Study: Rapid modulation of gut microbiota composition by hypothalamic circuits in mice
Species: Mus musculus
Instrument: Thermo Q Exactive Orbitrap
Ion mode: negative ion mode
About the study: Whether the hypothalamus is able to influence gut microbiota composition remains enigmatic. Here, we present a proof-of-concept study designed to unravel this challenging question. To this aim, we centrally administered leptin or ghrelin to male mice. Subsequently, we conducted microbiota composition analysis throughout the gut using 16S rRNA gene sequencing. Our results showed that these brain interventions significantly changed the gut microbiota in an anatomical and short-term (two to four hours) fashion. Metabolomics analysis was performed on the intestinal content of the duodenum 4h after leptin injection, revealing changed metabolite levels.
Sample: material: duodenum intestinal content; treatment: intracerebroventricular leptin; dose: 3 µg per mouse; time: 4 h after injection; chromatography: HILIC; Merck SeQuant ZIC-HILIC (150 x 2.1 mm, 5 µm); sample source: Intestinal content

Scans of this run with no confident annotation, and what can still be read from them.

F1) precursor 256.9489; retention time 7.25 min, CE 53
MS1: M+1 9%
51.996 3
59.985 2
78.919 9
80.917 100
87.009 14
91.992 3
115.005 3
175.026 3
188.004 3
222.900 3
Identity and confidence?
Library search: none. Formula: undetermined. Mass differences fit C6H8O6 to 80.917.

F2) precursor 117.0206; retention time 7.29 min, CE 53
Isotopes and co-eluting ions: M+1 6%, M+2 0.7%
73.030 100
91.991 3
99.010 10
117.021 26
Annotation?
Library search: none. Formula: undetermined. Mass differences fit H2O to 99.010, CO2 to 73.030. Small ions: 73.030 C3H5O2-.

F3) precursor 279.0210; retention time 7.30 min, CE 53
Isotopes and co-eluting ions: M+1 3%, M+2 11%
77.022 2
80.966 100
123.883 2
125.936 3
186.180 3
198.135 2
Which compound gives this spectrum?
Reads as inorganic or metal-containing ion.

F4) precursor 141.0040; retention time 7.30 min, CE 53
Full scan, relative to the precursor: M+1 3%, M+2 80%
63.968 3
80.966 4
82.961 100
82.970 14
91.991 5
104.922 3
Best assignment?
Reads as inorganic or metal-containing ion.

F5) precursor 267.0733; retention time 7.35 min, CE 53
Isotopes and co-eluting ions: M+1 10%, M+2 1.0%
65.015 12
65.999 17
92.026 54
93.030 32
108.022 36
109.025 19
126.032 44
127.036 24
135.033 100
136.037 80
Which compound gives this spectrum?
Likely Inosine, O=c1nc[nH]c2c1ncn2C1OC(CO)C(O)C1O (C10H12N4O5, [M-H]-).
Peak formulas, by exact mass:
  65.015 = C3HN2-
  65.999 = C3NO-
  92.026 = C4H2N3-
  108.022 = C6H4O2-•
  126.032 = C6H6O3-•
  135.033 = C7H5NO2-•
Ranked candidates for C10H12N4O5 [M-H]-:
  Inosine, O=c1nc[nH]c2c1ncn2C1OC(CO)C(O)C1O: 72%
  2-(hydroxymethyl)-5-(7H-purin-6-yloxy)oxolane-3,4-diol, OCC1OC(Oc2ncnc3nc[nH]c23)C(O)C1O: 4%
  something else: 24%

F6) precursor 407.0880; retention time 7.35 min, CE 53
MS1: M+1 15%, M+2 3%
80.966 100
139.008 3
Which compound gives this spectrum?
Reads as inorganic or metal-containing ion.

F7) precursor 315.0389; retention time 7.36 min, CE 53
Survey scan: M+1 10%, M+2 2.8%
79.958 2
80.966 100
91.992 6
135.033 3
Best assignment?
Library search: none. Ranked ion formulas (unconfirmed): C9H15O10S- (61% of fragment height).

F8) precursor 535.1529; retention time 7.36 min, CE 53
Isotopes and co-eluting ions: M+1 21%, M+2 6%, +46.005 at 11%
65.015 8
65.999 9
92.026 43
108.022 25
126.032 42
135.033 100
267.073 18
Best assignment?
Ion formula probably C20H23N8O10-.
Peak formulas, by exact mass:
  65.015 = C3HN2-
  65.999 = C3NO-
  92.026 = C4H2N3-
  108.022 = C6H4O2-•
  126.032 = C6H6O3-•
  135.033 = C7H5NO2-•
Ranked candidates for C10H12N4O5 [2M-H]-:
  Inosine, O=c1nc[nH]c2c1ncn2C1OC(CO)C(O)C1O: 30%
  something else: 70%
